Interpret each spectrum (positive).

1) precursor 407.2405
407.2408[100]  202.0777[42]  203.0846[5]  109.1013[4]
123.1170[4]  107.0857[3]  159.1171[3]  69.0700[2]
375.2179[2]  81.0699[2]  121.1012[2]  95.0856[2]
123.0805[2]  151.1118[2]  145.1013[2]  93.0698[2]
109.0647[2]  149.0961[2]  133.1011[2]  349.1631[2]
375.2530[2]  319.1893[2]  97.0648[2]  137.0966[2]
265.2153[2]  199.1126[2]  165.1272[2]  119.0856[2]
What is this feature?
Small ions: 159.1171 C12H15+, 151.1118 C10H15O+, 145.1013 C11H13+, 123.1170 C9H15+, 123.0805 C8H11O+, 121.1012 C9H13+, 109.1013 C8H13+, 107.0857 C8H11+, 95.0856 C7H11+, 93.0698 C7H9+, 81.0699 C6H9+, 69.0700 C5H9+. Formula candidates: C21H36NaO6+ (86% of fragment height). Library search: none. It comes off at 10.1 min.

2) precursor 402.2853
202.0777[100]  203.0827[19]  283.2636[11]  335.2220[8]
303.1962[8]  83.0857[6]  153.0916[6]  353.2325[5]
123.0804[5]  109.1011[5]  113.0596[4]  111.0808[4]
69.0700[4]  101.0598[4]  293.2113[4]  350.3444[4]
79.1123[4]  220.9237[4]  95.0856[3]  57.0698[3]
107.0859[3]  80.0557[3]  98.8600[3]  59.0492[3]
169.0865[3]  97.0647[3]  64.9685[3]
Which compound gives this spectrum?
Small ions: 123.0804 C8H11O+, 83.0857 C6H11+. No confident formula. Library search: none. It comes off at 10.1 min.

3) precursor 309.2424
202.0777[100]  309.2415[63] [C19H33O3+ (precursor)]  95.0855[62] [C7H11+]  83.0855[62] [C6H11+]
109.1011[55] [C8H13+]  277.2159[46] [C18H29O2+ loss of CH4O]  97.1011[46] [C7H13+]  69.0699[45] [C5H9+]
81.0698[41] [C6H9+]  123.1167[39] [C9H15+]  277.1794[27]  71.0855[27] [C5H11+]
107.0854[25] [C8H11+]  111.1168[24] [C8H15+]  57.0699[24] [C4H9+]  121.1010[22] [C9H13+]
123.0804[20] [C8H11O+]  135.1169[20] [C10H15+]  249.2570[19]  149.1327[18] [C11H17+]
273.2581[18]  147.1168[18] [C11H15+]  291.2316[17] [C19H31O2+ loss of H2O]  161.1323[17] [C12H17+]
85.1012[16] [C6H13+]  295.1534[15]  137.1325[15] [C10H17+]  151.1482[15] [C11H19+]
What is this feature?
Ion formula C19H33O3+; adduct and structure open. It comes off at 10.1 min.

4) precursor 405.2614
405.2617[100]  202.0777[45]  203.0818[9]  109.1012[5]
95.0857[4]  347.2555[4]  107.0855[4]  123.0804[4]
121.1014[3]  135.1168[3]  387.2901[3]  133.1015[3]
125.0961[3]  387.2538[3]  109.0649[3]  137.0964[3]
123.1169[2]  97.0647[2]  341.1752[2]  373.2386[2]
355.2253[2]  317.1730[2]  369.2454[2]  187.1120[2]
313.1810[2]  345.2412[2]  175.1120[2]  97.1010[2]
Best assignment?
Small ions: 137.0964 C9H13O+, 135.1168 C10H15+, 133.1015 C10H13+, 125.0961 C8H13O+, 123.1169 C9H15+, 123.0804 C8H11O+, 121.1014 C9H13+, 109.1012 C8H13+, 109.0649 C7H9O+, 107.0855 C8H11+, 97.0647 C6H9O+, 95.0857 C7H11+. Formula candidates: C22H38NaO5+ (77% of fragment height). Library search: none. It comes off at 10.1 min.

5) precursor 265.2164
202.0777[100]  95.0855[93] [C7H11+]  265.2153[76] [C17H29O2+ (precursor)]  111.0440[75] [C6H7O2+]
81.0699[59] [C6H9+]  209.1901[59] [C14H25O+ loss of C3H4O]  109.1012[58] [C8H13+]  121.1012[49] [C9H13+]
135.1168[47] [C10H15+]  67.0542[41] [C5H7+]  123.1169[34] [C9H15+]  107.0856[33] [C8H11+]
247.1694[31]  237.1848[30] [C15H25O2+ loss of C2H4]  93.0699[28] [C7H9+]  83.0491[28] [C5H7O+]
149.1324[27] [C11H17+]  69.0699[26] [C5H9+]  83.0855[24] [C6H11+]  191.1796[22] [C14H23+ loss of C3H6O2]
97.1010[22] [C7H13+]  97.0648[20] [C6H9O+]  219.1742[20] [C15H23O+ loss of C2H6O]  133.1014[20] [C10H13+]
123.0804[18] [C8H11O+]  119.0856[18] [C9H11+]  145.1012[17] [C11H13+]  233.1897[17] [C16H25O+ loss of CH4O]
Which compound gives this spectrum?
Ion formula C17H29O2+; adduct and structure open. It comes off at 10.1 min.

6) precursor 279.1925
279.1931[100] [C15H28NaO3+ (precursor)]  202.0777[19]  95.0854[9] [C7H11+]  109.1011[8] [C8H13+]
81.0699[7] [C6H9+]  121.1012[5] [C9H13+]  135.1166[5] [C10H15+]  123.1168[5] [C9H15+]
247.1691[5]  57.0699[4] [C4H9+]  247.1329[4]  123.0805[4] [C8H11O+]
107.0854[4] [C8H11+]  69.0699[4] [C5H9+]  67.0542[3] [C5H7+]  137.0963[3] [C9H13O+]
219.1744[3] [C15H23O+ loss of H5NaO2]  149.1325[3] [C11H17+]  261.2213[3]  93.0698[3] [C7H9+]
147.1167[3] [C11H15+]  115.0390[3] [C5H7O3+]  203.0815[3]  83.0856[3] [C6H11+]
261.1844[3]  137.1323[2] [C10H17+]  119.0854[2] [C9H11+]  173.1325[2] [C13H17+]
Which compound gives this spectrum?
Ion formula probably C15H28NaO3+. Another ion of the same compound would help confirm this. It comes off at 10.1 min.

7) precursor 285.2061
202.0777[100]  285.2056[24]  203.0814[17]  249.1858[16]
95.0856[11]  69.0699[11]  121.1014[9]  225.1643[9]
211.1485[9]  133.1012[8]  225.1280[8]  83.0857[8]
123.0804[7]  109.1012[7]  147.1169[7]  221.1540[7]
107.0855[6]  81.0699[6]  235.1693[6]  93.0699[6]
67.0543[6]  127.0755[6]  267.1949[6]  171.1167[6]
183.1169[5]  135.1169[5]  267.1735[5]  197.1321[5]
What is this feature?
Ion formula probably C16H29O4+. Another ion of the same compound would help confirm this. It comes off at 10.1 min.

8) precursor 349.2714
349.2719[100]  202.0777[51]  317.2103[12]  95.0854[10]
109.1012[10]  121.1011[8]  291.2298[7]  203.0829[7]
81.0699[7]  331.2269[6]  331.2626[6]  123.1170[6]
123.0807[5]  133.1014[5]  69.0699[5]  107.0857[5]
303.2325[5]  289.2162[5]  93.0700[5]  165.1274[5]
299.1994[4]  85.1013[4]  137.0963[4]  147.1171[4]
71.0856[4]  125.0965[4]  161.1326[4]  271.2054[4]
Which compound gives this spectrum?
Small ions: 147.1171 C11H15+, 137.0963 C9H13O+, 133.1014 C10H13+, 125.0965 C8H13O+, 123.1170 C9H15+, 123.0807 C8H11O+, 121.1011 C9H13+, 109.1012 C8H13+, 107.0857 C8H11+, 95.0854 C7H11+, 93.0700 C7H9+, 85.1013 C6H13+, 81.0699 C6H9+, 71.0856 C5H11+, 69.0699 C5H9+. No confident formula. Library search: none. It comes off at 10.1 min.

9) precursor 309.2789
277.2162[100]  202.0777[54]  109.1012[33] [C8H13+]  95.0855[24] [C7H11+]
69.0699[23] [C5H9+]  121.1012[23] [C9H13+]  165.1276[23] [C11H17O+]  83.0855[21] [C6H11+]
81.0699[21] [C6H9+]  97.1012[18] [C7H13+]  277.1803[18]  273.1848[16]
123.1169[16] [C9H15+]  113.0961[14] [C7H13O+]  123.0804[13] [C8H11O+]  125.0961[13] [C8H13O+]
85.1012[13] [C6H13+]  111.0805[12] [C7H11O+]  107.0855[12] [C8H11+]  93.0699[12] [C7H9+]
151.1118[11] [C10H15O+]  135.1167[11] [C10H15+]  149.1324[11] [C11H17+]  147.1167[11] [C11H15+]
67.0543[10] [C5H7+]  57.0699[10] [C4H9+]  119.0855[10] [C9H11+]  71.0855[10] [C5H11+]
Identity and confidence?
C20H37O2+; most likely C20H36O2 as [M+H]+. No structure assigned. It comes off at 10.1 min.

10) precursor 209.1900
209.1900[100] [C14H25O+ (precursor)]  202.0777[37]  83.0491[29] [C5H7O+]  95.0855[21] [C7H11+]
135.1169[20] [C10H15+ loss of C4H10O]  97.0648[18] [C6H9O+]  109.1011[16] [C8H13+]  121.1011[15] [C9H13+ loss of C5H12O]
107.0855[14] [C8H11+]  81.0699[12] [C6H9+]  191.1795[11] [C14H23+ loss of H2O]  57.0699[10] [C4H9+]
149.1324[10] [C11H17+ loss of C3H8O]  93.0698[10] [C7H9+]  83.0855[9] [C6H11+]  69.0699[9] [C5H9+]
85.0648[8] [C5H9O+]  149.0961[6]  97.1012[6] [C7H13+]  67.0542[6] [C5H7+]
191.1432[6]  125.0960[6] [C8H13O+ loss of C6H12]  111.0804[6] [C7H11O+ loss of C7H14]  163.1115[5]
123.1167[5] [C9H15+ loss of C5H10O]  203.0812[5]  79.0543[5] [C6H7+]  55.0179[5] [C3H3O+]
Best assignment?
Ion formula C14H25O+; adduct and structure open. It comes off at 10.1 min.

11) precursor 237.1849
237.1849[100] [C15H25O2+ (precursor)]  202.0777[47]  95.0855[19] [C7H11+]  219.1742[16] [C15H23O+ loss of H2O]
111.0440[15] [C6H7O2+]  109.1011[14] [C8H13+]  81.0699[13] [C6H9+]  107.0855[13] [C8H11+]
121.1013[13] [C9H13+]  177.1639[12] [C13H21+ loss of C2H4O2]  135.1168[11] [C10H15+]  177.1273[9] [C12H17O+ loss of C3H8O]
139.0753[8] [C8H11O2+ loss of C7H14]  123.1169[8] [C9H15+]  203.0826[8]  93.0700[8] [C7H9+]
125.0596[7] [C7H9O2+]  83.0854[7] [C6H11+]  83.0491[7] [C5H7O+]  179.1064[7] [C11H15O2+ loss of C4H10]
159.1171[7] [C12H15+ loss of C3H10O2]  201.1639[7] [C15H21+ loss of 2 H2O]  137.0963[7] [C9H13O+]  153.0911[6] [C9H13O2+ loss of C6H12]
163.1483[6] [C12H19+ loss of C3H6O2]  67.0542[6] [C5H7+]  191.1799[6] [C14H23+ loss of CH2O2]  167.1068[6] [C10H15O2+ loss of C5H10]
What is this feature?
C15H25O2+; most likely C15H24O2 as [M+H]+. No structure assigned. It comes off at 10.1 min.

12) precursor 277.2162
277.2161[100] [C18H29O2+ (precursor)]  202.0777[36]  121.1012[18] [C9H13+]  135.1168[15] [C10H15+]
93.0699[13] [C7H9+]  107.0855[12] [C8H11+]  81.0698[12] [C6H9+]  109.1011[12] [C8H13+]
95.0855[11] [C7H11+]  245.1536[11]  259.2058[10] [C18H27O+ loss of H2O]  149.1325[10] [C11H17+]
67.0542[9] [C5H7+]  147.1167[8] [C11H15+]  165.1273[8] [C11H17O+]  217.1584[8] [C15H21O+ loss of C3H8O]
133.1011[7] [C10H13+]  119.0855[7] [C9H11+]  123.1167[6] [C9H15+]  161.1326[6] [C12H17+]
69.0699[5] [C5H9+]  151.1117[5] [C10H15O+]  241.1950[5] [C18H25+ loss of 2 H2O]  83.0855[5] [C6H11+]
79.0541[5] [C6H7+]  163.1483[4] [C12H19+]  203.0815[4]  95.0492[4] [C6H7O+]
What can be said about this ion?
Ion formula C18H29O2+; adduct and structure open. It comes off at 10.1 min.

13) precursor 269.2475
109.1012[100] [C8H13+]  202.0777[85]  123.1168[84] [C9H15+]  69.0699[67] [C5H9+]
269.2467[49] [C17H33O2+ (precursor)]  137.1326[44] [C10H17+]  95.0855[43] [C7H11+]  191.1794[38] [C14H23+ loss of C3H10O2]
111.1168[37] [C8H15+]  83.0855[33] [C6H11+]  233.2264[33] [C17H29+ loss of 2 H2O]  163.1482[30]
121.1012[29] [C9H13+]  127.1119[25] [C8H15O+]  149.1325[25]  135.1168[24] [C10H15+]
97.1012[21] [C7H13+]  85.0647[21] [C5H9O+]  107.0855[20] [C8H11+]  177.1637[18]
81.0699[18] [C6H9+]  203.0818[17]  151.1481[16] [C11H19+]  237.1848[16]
251.2001[13]  193.1949[11] [C14H25+ loss of C3H8O2]  71.0856[9] [C5H11+]  99.0805[9] [C6H11O+]
Identity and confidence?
C17H33O2+; most likely C17H32O2 as [M+H]+. No structure assigned. It comes off at 10.1 min.
Structure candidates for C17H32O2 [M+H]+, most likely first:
CC(O)CC1C(C)(O)CCC2C(C)(C)CCCC21C (16%)
something else (84%)

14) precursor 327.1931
327.1940[100] [C19H28NaO3+ (precursor)]  202.0777[44]  277.2161[14]  125.0961[13] [C8H13O+]
83.0855[9] [C6H11+]  295.2263[9]  95.0854[9] [C7H11+]  97.1012[9] [C7H13+]
295.1698[8]  263.2004[7] [C17H27O2+ loss of C2HNaO]  107.0855[7] [C8H11+]  203.1276[7]
203.0857[6]  109.1011[6] [C8H13+]  217.1948[6] [C16H25+]  69.0700[6] [C5H9+]
81.0699[6] [C6H9+]  123.1170[5] [C9H15+]  147.1169[5] [C11H15+]  111.0805[5] [C7H11O+]
133.1012[5] [C10H13+]  153.0910[5] [C9H13O2+]  267.1748[4] [C19H23O+ loss of H5NaO2]  121.1014[4] [C9H13+]
139.0757[4] [C8H11O2+]  309.2425[4]  139.1118[4] [C9H15O+]  235.2059[4] [C16H27O+ loss of C3HNaO2]
What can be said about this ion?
C19H28NaO3+; most likely C19H28O3 as [M+Na]+. No structure assigned. Another ion of the same compound would help confirm this. It comes off at 10.2 min.

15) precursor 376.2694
189.1122[100] [C9H17O4+]  203.1278[87] [C10H19O4+]  202.0777[52]  345.2273[38] [C18H33O6+ loss of CH5N]
217.1436[37] [C11H21O4+]  125.0961[35] [C8H13O+]  83.0855[25] [C6H11+]  111.0805[21] [C7H11O+]
139.1118[16] [C9H15O+]  97.1012[15] [C7H13+]  157.0860[15] [C8H13O3+]  139.0753[14] [C8H11O2+]
143.1067[14] [C8H15O2+]  359.2428[10] [C19H35O6+ loss of NH3]  171.1017[9] [C9H15O3+]  153.0909[9] [C9H13O2+]
295.1903[9] [C17H27O4+ loss of C2H11NO2]  175.0966[8] [C8H15O4+]  135.0805[8] [C9H11O+]  203.0815[7]
263.1643[7] [C16H23O3+]  107.0856[7] [C8H11+]  121.1010[7] [C9H13+]  157.1225[6] [C9H17O2+]
69.0699[5] [C5H9+]  185.1173[5] [C10H17O3+]  171.1381[5] [C10H19O2+]  81.0699[5] [C6H9+]
What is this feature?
C19H38NO6+; most likely C19H34O6 as [M+NH4]+. No structure assigned. It comes off at 10.2 min.

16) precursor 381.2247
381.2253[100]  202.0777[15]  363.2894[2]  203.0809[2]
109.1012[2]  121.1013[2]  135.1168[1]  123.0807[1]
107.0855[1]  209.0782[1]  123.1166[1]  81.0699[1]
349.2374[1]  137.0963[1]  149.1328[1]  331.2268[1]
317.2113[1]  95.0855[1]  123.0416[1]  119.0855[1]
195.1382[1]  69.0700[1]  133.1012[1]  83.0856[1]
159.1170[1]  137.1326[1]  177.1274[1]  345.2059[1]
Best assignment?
C19H34NaO6+; most likely C19H34O6 as [M+Na]+. No structure assigned. It comes off at 10.2 min.

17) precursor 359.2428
202.0777[100]  189.1122[49] [C9H17O4+]  83.0855[25] [C6H11+]  111.0803[24] [C7H11O+]
203.0811[22]  203.1276[17] [C10H19O4+]  121.1011[15] [C9H13+]  139.1122[14] [C9H15O+]
139.0753[14] [C8H11O2+]  157.0858[13] [C8H13O3+]  277.2160[13] [C18H29O2+ loss of CH6O4]  125.0962[13] [C8H13O+]
97.1012[12] [C7H13+]  217.1434[11] [C11H21O4+]  69.0698[11] [C5H9+]  95.0853[11] [C7H11+]
107.0854[10] [C8H11+]  81.0699[9] [C6H9+]  143.1066[9] [C8H15O2+]  109.1011[8] [C8H13+]
97.0646[8] [C6H9O+]  135.1169[8] [C10H15+]  327.1955[7]  133.1012[7] [C10H13+]
129.0909[6] [C7H13O2+]  123.1168[6] [C9H15+]  295.1896[6] [C17H27O4+ loss of C2H8O2]  263.1638[6] [C16H23O3+ loss of C3H12O3]
Best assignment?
Ion formula probably C19H35O6+. Another ion of the same compound would help confirm this. It comes off at 10.2 min.

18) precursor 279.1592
149.0234[100] [C8H5O3+]  202.0777[36]  57.0699[20] [C4H9+]  95.0855[18] [C7H11+]
81.0699[14] [C6H9+]  279.1570[12] [C16H23O4+ (precursor)]  109.1012[11] [C8H13+]  121.1012[9] [C9H13+]
135.1168[7] [C10H15+]  123.1169[7] [C9H15+]  261.2213[6]  247.1691[6]
107.0856[6] [C8H11+]  67.0543[6] [C5H7+]  203.0819[6]  251.1431[6]
137.0962[5] [C9H13O+]  69.0699[5] [C5H9+]  219.1745[5]  123.0805[5] [C8H11O+]
261.1848[5]  85.0648[5] [C5H9O+]  133.1012[4] [C10H13+]  209.1898[4]
163.1117[4] [C11H15O+]  137.1325[4]  83.0854[4]  93.0697[4]
What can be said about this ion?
C16H23O4+; most likely C16H22O4 as [M+H]+. No structure assigned. Likely class: Benzene and substituted derivatives. It comes off at 10.2 min.
Structure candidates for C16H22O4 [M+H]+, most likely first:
Dibutyl phthalate, CCCCOC(=O)c1ccccc1C(=O)OCCCC (30%)
Diisobutyl phthalate, CC(C)COC(=O)c1ccccc1C(=O)OCC(C)C (10%)
something else (60%)

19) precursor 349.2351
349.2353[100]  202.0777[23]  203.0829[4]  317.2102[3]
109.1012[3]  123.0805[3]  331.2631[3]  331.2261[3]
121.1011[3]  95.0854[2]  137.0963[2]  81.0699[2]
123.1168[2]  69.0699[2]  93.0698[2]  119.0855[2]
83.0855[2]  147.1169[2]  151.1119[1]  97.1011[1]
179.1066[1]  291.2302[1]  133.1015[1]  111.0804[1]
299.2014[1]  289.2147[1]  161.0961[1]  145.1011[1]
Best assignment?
Ion formula probably C19H34NaO4+. It comes off at 10.2 min.

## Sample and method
Listed for the study as a whole: Synechococcus, environmental samples
Mass spectrometer: Orbitrap Exploris 480
Material: DOM extract with medium algal extract (15 ug)
Method: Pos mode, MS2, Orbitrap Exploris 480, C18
Data set: DOM Interlab Ring Trial LCMS - Lab 26
Repository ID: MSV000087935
